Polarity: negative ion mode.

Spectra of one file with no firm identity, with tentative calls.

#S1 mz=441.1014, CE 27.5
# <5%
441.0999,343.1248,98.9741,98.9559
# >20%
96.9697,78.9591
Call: Candidate ion formulas, none certain: C12H26O15P-, score 0.39. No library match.

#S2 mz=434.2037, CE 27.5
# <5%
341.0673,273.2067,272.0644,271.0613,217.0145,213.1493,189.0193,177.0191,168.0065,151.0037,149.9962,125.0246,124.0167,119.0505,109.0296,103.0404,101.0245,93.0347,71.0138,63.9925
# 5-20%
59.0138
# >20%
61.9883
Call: Fragments with one fitting formula: 59.0138 C2H3O2-. Candidate ion formulas, none certain: C19H32NO10-, score 0.36. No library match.

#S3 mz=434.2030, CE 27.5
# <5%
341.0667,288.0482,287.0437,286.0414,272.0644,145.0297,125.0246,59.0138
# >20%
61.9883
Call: Candidate ion formulas, none certain: C19H32NO10-, score 0.84. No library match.

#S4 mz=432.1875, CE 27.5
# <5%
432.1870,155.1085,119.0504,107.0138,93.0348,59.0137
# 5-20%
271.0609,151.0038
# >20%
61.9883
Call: No formula scored well. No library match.

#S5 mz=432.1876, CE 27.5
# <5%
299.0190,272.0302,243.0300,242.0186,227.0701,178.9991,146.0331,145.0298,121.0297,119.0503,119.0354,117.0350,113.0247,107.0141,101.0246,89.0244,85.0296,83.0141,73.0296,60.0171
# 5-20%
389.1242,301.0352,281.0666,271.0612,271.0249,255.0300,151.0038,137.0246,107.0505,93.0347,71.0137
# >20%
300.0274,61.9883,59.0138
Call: Fragments with one fitting formula: 107.0505 C7H7O-, 93.0347 C6H5O-, 71.0137 C3H3O2-, 59.0138 C2H3O2-. No formula scored well. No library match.

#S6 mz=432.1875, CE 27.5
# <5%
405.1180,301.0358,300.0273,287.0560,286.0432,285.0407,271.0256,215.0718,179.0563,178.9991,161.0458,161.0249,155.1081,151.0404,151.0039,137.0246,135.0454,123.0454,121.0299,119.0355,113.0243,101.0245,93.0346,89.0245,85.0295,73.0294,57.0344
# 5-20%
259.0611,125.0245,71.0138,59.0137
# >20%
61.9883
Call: Ion formula probably C19H30NO10-. Confidence 0.78.
Fragment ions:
125.0245 = C6H5O3-
71.0138 = C3H3O2-
59.0137 = C2H3O2-

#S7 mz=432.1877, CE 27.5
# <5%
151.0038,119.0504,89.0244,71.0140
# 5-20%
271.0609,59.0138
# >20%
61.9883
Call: Ion formula probably C19H30NO10-. Confidence 0.78.
Fragment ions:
59.0138 = C2H3O2-

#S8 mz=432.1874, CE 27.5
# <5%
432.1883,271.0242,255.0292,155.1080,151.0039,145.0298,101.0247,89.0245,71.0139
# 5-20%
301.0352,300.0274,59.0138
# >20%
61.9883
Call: Ion formula probably C19H30NO10-. Confidence 0.78.
Fragment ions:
432.1883 = C19H30NO10- (precursor)
59.0138 = C2H3O2-

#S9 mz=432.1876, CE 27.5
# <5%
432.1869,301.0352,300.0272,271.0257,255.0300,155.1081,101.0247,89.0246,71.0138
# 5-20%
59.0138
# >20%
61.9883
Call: Ion formula probably C19H30NO10-. Confidence 0.78.
Fragment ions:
432.1869 = C19H30NO10- (precursor)
59.0138 = C2H3O2-

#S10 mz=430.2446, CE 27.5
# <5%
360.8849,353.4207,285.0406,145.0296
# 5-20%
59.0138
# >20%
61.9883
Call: Ion formula probably C21H36NO8-. Confidence 0.65.
Fragment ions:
59.0138 = C2H3O2-

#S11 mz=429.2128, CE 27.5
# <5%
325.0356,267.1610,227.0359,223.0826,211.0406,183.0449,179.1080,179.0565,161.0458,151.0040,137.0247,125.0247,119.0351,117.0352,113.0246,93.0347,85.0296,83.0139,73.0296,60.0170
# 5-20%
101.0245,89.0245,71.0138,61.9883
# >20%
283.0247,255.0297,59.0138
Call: Fragments with one fitting formula: 101.0245 C4H5O3-, 89.0245 C3H5O3-, 71.0138 C3H3O2-, 59.0138 C2H3O2-. No formula scored well. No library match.

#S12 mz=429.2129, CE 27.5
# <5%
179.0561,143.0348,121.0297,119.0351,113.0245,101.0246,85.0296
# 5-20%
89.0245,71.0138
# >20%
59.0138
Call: C21H33O9-; most likely C21H34O9 as [M-H]-. No structure assigned. Confidence 0.74.
Fragment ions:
89.0245 = C3H5O3-
71.0138 = C3H3O2-
59.0138 = C2H3O2-

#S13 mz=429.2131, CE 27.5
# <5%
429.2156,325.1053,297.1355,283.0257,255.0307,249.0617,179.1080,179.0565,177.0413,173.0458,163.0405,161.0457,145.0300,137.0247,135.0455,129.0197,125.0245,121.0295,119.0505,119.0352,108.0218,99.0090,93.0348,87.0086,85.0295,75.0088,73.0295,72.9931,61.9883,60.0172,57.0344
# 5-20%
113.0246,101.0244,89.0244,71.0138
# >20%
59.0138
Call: C21H33O9-; most likely C21H34O9 as [M-H]-. No structure assigned. Confidence 0.72.
Fragment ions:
429.2156 = C21H33O9- (precursor)
113.0246 = C5H5O3-
101.0244 = C4H5O3-
89.0244 = C3H5O3-
85.0295 = C4H5O2-
75.0088 = C2H3O3-
71.0138 = C3H3O2-
59.0138 = C2H3O2-

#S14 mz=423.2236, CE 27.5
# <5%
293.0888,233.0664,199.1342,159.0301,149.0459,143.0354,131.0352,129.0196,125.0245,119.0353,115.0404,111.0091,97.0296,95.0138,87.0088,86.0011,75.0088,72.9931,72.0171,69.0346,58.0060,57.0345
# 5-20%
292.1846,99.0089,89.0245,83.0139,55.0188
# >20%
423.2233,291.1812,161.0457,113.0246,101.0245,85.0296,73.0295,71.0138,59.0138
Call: [M-H]- of C19H36O10; a weak lead is CCCCCCCCOC1OC(COC2OCC(O)C(O)C2O)C(O)C(O)C1O or something close to it. Likely class: Fatty Acyls. Confidence 0.70.
Fragment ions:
423.2233 = C19H35O10- (precursor)
291.1812 = C14H27O6-
161.0457 = C6H9O5-
113.0246 = C5H5O3-
101.0245 = C4H5O3-
99.0089 = C4H3O3-
95.0138 = C5H3O2-
89.0245 = C3H5O3-
85.0296 = C4H5O2-
83.0139 = C4H3O2-
73.0295 = C3H5O2-
71.0138 = C3H3O2-
59.0138 = C2H3O2-
57.0345 = C3H5O-
55.0188 = C3H3O-

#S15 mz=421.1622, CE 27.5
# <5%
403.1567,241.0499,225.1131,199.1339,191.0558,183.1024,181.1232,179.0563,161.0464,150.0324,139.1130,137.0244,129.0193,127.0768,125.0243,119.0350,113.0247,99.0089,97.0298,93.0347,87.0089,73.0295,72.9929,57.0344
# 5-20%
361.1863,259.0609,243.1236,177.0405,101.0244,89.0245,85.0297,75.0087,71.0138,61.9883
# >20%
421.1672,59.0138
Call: Fragments with one fitting formula: 101.0244 C4H5O3-, 89.0245 C3H5O3-, 85.0297 C4H5O2-, 75.0087 C2H3O3-, 71.0138 C3H3O2-, 59.0138 C2H3O2-. No formula scored well. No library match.

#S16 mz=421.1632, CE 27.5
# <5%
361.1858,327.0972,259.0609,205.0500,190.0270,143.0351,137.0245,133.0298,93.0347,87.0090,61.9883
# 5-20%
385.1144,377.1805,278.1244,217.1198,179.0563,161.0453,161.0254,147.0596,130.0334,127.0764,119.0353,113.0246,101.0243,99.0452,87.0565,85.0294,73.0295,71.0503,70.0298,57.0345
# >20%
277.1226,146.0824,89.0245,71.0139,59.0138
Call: Fragments with one fitting formula: 146.0824 C6H12NO3-, 127.0764 C7H11O2-, 119.0353 C4H7O4-, 113.0246 C5H5O3-, 101.0243 C4H5O3-, 99.0452 C5H7O2-, 89.0245 C3H5O3-, 87.0565 C3H7N2O-, 85.0294 C4H5O2-, 73.0295 C3H5O2-, 71.0503 C4H7O-, 71.0139 C3H3O2-, 70.0298 C3H4NO-, 59.0138 C2H3O2-, 57.0345 C3H5O-. Candidate ion formulas, none certain: C17H29N2O8S-, score 0.13. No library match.
